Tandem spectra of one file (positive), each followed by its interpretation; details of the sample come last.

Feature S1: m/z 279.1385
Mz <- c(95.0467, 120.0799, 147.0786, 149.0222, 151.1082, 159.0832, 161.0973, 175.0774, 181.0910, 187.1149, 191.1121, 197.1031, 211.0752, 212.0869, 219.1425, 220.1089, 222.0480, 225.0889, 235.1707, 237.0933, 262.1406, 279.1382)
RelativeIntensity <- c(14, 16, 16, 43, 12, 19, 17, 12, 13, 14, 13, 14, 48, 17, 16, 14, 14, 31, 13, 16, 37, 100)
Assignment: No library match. Formula: undetermined. Losses from the precursor: C5H8 to 211.0752. Elutes at 3.8 min.

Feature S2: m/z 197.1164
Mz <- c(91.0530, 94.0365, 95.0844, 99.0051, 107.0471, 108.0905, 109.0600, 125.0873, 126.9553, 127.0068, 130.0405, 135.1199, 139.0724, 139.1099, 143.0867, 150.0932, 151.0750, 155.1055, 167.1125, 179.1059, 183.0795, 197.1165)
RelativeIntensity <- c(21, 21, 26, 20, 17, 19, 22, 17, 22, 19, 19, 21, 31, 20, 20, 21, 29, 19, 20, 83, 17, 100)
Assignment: Tentative composition C11H17O3+. Elutes at 3.2 min.

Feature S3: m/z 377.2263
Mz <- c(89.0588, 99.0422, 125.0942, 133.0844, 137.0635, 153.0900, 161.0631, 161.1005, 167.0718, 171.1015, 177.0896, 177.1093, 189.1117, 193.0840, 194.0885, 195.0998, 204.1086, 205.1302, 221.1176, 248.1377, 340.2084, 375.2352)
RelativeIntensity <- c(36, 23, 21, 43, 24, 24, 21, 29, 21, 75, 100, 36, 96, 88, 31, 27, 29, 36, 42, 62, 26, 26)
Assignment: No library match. Formula: undetermined. Low-mass fragments fit 89.0588 C4H9O2+. Often a marker: 89.0588 (polyethylene glycol unit); isomers are possible. Elutes at 3.4 min.

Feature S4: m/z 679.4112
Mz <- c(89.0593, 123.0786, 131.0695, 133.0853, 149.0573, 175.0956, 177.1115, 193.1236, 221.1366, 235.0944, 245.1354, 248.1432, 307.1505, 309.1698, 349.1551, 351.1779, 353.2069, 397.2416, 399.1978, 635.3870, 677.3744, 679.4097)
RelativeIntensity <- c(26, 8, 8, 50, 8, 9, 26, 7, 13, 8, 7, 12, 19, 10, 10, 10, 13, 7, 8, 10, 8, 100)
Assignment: Likely HO-PEG15-OH, OCCOCCOCCOCCOCCOCCOCCOCCOCCOCCOCCOCCOCCOCCOCCO (C30H62O16, [M+H]+). Likely class: Organooxygen compounds. Elutes at 3.4 min.
Fragment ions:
89.0593 = C4H9O2+ from *CCOCCO
131.0695 = C6H11O3+
133.0853 = C6H13O3+ from *CCOCCOCCO
175.0956 = C8H15O4+
177.1115 = C8H17O4+ from *CCOCCOCCOCCO
193.1236 = C12H17O2+
309.1698 = C17H25O5+
351.1779 = C19H27O6+
397.2416 = C18H37O9+ from *CCOCCOCCOCCOCCOCCOCCOCCOCCO
635.3870 = C28H59O15+ (loss of C2H4O)
679.4097 = C30H63O16+ (precursor)
Structure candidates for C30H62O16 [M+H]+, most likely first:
0.85 HO-PEG15-OH, OCCOCCOCCOCCOCCOCCOCCOCCOCCOCCOCCOCCOCCOCCOCCO
0.15 something else

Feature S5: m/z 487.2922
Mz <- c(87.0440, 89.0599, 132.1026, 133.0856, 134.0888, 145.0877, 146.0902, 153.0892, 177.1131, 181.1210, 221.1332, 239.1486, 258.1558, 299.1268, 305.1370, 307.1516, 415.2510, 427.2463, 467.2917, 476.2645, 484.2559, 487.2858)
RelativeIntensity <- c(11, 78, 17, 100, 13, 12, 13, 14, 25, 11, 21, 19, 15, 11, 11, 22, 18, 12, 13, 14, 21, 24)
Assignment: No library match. Formula: undetermined. Low-mass fragments fit 132.1026 C6H14NO2+, 89.0599 C4H9O2+, 87.0440 C4H7O2+. Often a marker: 89.0599 (polyethylene glycol unit); isomers are possible. Elutes at 3.6 min.

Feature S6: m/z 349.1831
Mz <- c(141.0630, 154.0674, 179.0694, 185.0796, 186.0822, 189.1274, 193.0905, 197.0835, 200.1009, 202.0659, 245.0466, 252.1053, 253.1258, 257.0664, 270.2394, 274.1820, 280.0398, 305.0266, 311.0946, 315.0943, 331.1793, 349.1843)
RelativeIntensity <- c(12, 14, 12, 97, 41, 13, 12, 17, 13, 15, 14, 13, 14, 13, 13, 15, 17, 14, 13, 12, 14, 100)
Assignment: Tentative composition C14H30NaO8+. Another ion of the same compound would help confirm this. Much of the strong signal is not assigned to this ion. Elutes at 2.1 min.

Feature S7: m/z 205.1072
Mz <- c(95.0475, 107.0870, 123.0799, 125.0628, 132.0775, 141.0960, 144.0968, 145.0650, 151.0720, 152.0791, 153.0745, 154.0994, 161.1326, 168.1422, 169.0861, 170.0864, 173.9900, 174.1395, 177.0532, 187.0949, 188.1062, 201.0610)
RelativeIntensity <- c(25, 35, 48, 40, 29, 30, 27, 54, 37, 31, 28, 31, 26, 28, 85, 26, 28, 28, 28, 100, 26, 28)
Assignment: Tentative composition C9H17O5+. Elutes at 2.2 min.

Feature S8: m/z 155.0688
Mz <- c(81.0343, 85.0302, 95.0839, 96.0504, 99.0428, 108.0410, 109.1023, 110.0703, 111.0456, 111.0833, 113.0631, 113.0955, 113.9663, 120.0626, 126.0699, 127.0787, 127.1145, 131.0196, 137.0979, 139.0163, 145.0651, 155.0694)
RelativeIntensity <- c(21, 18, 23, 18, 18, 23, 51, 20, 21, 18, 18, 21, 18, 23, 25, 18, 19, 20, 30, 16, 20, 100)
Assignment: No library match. Formula: undetermined. Low-mass fragments fit 81.0343 C5H5O+. Elutes at 1.3 min.

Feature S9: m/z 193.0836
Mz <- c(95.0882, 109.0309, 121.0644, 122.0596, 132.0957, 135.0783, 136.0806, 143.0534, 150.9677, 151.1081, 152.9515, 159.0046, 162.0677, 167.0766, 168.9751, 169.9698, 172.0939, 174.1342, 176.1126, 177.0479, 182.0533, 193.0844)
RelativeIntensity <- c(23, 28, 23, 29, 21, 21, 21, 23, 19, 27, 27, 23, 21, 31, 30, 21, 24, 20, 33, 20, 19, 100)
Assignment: Ion formula C9H14NaO3+; adduct and structure open. Another ion of the same compound would help confirm this. Elutes at 2.4 min.

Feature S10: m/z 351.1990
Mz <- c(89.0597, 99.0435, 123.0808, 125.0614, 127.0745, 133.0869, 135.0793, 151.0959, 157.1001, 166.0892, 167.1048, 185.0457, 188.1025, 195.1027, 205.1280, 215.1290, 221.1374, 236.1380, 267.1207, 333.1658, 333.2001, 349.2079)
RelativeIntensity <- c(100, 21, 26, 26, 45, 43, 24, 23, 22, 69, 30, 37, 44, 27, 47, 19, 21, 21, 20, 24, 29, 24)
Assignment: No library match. Formula: undetermined. Low-mass fragments fit 133.0869 C6H13O3+, 123.0808 C8H11O+, 89.0597 C4H9O2+. Often a marker: 133.0869 (polyethylene glycol unit), 89.0597 (polyethylene glycol unit); isomers are possible. Elutes at 3.4 min.

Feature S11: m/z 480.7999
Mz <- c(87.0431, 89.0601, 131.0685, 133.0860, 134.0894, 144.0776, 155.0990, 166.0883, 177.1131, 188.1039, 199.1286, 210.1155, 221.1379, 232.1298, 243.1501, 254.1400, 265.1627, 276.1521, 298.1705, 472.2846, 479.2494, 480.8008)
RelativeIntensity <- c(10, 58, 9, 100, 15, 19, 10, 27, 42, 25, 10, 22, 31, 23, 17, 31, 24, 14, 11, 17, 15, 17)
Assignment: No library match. Formula: undetermined. Low-mass fragments fit 89.0601 C4H9O2+, 87.0431 C4H7O2+. Often a marker: 89.0601 (polyethylene glycol unit); isomers are possible. Elutes at 3.7 min.

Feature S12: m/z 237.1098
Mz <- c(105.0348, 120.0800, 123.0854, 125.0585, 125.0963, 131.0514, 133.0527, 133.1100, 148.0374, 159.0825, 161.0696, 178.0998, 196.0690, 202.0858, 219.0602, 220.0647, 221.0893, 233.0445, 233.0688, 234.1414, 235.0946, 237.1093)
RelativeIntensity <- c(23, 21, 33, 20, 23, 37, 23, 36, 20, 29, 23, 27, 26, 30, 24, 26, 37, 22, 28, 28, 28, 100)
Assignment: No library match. Formula: undetermined. Elutes at 2.2 min.

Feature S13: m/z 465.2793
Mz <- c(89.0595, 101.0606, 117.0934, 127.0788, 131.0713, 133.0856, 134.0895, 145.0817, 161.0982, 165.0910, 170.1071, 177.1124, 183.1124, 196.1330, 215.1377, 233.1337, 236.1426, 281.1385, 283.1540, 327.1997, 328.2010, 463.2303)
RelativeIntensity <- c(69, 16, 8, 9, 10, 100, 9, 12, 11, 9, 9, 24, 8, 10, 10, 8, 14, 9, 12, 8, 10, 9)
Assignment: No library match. Formula: undetermined. Low-mass fragments fit 131.0713 C6H11O3+, 101.0606 C5H9O2+, 89.0595 C4H9O2+. Often a marker: 89.0595 (polyethylene glycol unit); isomers are possible. Elutes at 3.5 min.

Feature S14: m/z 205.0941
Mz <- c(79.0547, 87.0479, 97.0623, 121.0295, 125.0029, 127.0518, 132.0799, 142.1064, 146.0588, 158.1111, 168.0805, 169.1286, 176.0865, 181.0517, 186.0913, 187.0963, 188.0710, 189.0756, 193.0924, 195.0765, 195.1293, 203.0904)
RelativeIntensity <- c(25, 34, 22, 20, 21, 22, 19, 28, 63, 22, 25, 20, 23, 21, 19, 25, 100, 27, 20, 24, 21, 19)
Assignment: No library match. Formula: undetermined. Low-mass fragments fit 79.0547 C6H7+. Elutes at 1.5 min.

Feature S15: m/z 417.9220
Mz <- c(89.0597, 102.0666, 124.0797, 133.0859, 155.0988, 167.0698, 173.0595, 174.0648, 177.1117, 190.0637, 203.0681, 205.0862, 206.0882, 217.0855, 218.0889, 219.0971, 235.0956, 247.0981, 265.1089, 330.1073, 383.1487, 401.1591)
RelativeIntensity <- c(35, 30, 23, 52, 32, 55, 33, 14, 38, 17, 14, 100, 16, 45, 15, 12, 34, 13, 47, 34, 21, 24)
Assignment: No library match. Formula: undetermined. Low-mass fragments fit 89.0597 C4H9O2+. Often a marker: 89.0597 (polyethylene glycol unit); isomers are possible. Elutes at 3.9 min.

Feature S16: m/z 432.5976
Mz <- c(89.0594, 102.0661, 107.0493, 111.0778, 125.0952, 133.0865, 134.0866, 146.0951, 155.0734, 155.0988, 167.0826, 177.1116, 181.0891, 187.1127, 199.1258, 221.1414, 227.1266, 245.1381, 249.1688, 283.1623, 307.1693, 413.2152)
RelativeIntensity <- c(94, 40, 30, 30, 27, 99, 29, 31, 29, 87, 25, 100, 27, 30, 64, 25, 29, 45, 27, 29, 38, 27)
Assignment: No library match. Formula: undetermined. Low-mass fragments fit 133.0865 C6H13O3+, 89.0594 C4H9O2+. Often a marker: 133.0865 (polyethylene glycol unit), 89.0594 (polyethylene glycol unit); isomers are possible. Elutes at 4.0 min.

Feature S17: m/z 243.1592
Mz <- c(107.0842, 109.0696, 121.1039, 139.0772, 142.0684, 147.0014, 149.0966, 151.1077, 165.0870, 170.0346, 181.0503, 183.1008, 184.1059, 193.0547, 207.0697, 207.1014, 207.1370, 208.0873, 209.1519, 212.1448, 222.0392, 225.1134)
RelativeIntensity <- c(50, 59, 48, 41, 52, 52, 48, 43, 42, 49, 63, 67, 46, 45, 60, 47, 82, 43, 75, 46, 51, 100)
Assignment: Tentative composition C13H23O4+. Much of the strong signal is not assigned to this ion. Elutes at 1.8 min.

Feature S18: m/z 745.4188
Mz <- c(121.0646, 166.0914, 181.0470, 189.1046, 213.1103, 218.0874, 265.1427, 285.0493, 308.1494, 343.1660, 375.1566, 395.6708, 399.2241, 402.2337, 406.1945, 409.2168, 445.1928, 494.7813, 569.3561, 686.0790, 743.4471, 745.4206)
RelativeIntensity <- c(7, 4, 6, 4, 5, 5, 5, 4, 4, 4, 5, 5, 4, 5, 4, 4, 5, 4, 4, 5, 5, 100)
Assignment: Tentative composition C32H66NaO17+. Another ion of the same compound would help confirm this. Elutes at 3.5 min.

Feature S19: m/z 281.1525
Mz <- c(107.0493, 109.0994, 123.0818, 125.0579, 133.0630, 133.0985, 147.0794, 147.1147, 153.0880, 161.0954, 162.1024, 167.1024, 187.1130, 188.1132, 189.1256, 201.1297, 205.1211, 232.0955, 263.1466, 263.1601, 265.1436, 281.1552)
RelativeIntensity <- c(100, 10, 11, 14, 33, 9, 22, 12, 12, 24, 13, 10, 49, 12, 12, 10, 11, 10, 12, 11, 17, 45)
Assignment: Tentative composition C19H21O2+. A better scan would help confirm this. Elutes at 3.8 min.
Fragment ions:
107.0493 = C7H7O+
161.0954 = C11H13O+
187.1130 = C13H15O+ (loss of C6H6O)
205.1211 = C13H17O2+ (loss of C6H4)
281.1552 = C19H21O2+ (precursor)

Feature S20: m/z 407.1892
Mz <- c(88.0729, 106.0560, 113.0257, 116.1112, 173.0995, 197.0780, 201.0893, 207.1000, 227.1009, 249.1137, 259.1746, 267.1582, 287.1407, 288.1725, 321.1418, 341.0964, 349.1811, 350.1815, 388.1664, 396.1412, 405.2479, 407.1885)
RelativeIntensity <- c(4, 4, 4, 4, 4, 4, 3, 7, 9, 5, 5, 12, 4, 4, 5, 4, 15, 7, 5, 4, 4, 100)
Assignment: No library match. Formula: undetermined. Elutes at 2.9 min.

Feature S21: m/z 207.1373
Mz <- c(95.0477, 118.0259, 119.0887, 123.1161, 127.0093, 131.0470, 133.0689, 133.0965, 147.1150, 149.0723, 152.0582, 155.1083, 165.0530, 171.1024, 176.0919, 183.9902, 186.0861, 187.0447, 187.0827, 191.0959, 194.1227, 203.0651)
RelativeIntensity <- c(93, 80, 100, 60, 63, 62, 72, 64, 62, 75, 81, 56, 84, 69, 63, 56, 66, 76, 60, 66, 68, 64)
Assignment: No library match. Formula: undetermined. Losses from the precursor: C2H4O2 to 147.1150. Low-mass fragments fit 123.1161 C9H15+. Elutes at 1.1 min.

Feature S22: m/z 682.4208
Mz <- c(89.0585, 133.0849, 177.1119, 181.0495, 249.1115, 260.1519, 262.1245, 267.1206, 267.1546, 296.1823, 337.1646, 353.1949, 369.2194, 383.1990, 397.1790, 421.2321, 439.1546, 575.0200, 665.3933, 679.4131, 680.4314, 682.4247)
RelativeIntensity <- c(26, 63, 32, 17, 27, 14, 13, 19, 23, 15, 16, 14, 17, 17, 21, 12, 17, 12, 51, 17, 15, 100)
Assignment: Tentative composition C29H64NO16+. The call may need more than this one scan. Elutes at 3.3 min.

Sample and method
Listed for the study as a whole: Homo sapiens, environmental samples
MS platform: maXis
Preparation in this study: Swab samples extracted and analysed by LC-MS/MS on a maXis QTOF instrument; samples run in 96-well plates.
Material: house floor surface
Title: Amazon skin and environmental samples
Tags: Amazon, skin, environment
